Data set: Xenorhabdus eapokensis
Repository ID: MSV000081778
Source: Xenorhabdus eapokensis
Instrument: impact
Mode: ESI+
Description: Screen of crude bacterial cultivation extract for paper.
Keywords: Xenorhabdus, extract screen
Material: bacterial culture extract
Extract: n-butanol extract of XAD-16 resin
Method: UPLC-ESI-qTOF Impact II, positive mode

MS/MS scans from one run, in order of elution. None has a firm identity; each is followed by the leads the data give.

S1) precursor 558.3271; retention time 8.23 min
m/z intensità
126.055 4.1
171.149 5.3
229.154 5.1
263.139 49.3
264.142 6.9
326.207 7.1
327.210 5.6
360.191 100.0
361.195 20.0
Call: [M+H]+ of C29H43N5O6; probably CC(C)C(N)C(=O)NC(C(=O)N1CCCC1C(=O)N1CCCC1C(=O)NC(Cc1ccccc1)C(=O)O)C(C)C or a near isomer.
Peak assignments: 126.055: C6H8NO2+; 171.149: C9H19N2O+; 229.154: C11H21N2O3+; 263.139: C14H19N2O3+; 326.207: C16H28N3O4+; 360.191: C19H26N3O4+
Chance of each structure for C29H43N5O6 [M+H]+: CC(C)C(N)C(=O)NC(C(=O)N1CCCC1C(=O)N1CCCC1C(=O)NC(Cc1ccccc1)C(=O)O)C(C)C 0.78; something else 0.22

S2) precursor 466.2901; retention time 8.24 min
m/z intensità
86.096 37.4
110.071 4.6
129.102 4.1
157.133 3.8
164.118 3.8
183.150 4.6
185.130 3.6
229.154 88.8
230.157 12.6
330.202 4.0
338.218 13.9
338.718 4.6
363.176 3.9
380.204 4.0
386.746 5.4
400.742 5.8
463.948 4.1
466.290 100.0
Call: Ion formula probably C24H40N3O6+.
Peak assignments: 86.096: C5H12N+; 110.071: C5H8N3+; 129.102: C6H13N2O+; 157.133: C8H17N2O+; 164.118: C9H14N3+; 183.150: C10H19N2O+; 185.130: C9H17N2O2+; 229.154: C11H21N2O3+; 330.202: C15H28N3O5+; 363.176: C20H27O6+; 380.204: C20H30NO6+ (loss of C4H10N2); 466.290: precursor

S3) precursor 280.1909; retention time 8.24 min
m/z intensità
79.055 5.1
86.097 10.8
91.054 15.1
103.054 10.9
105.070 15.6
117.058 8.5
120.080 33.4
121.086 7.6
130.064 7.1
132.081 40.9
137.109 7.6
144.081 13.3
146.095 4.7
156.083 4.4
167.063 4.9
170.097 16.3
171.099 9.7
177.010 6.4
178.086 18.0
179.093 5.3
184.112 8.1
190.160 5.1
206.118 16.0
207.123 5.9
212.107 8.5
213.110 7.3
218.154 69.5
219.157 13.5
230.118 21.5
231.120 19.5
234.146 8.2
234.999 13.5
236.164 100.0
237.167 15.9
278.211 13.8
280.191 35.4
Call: Ion formula probably C16H26NO3+.
Peak assignments: 79.055: C6H7+; 86.097: C5H12N+; 91.054: C7H7+; 103.054: C8H7+; 105.070: C8H9+; 120.080: C8H10N+; 130.064: C9H8N+; 132.081: C9H10N+; 146.095: C10H12N+; 178.086: C10H12NO2+; 184.112: C13H14N+ (loss of C3H12O3); 190.160: C13H20N+ (loss of C3H6O3); 206.118: C12H16NO2+ (loss of C4H10O); 218.154: C14H20NO+ (loss of C2H6O2); 236.164: C14H22NO2+ (loss of C2H4O); 280.191: precursor
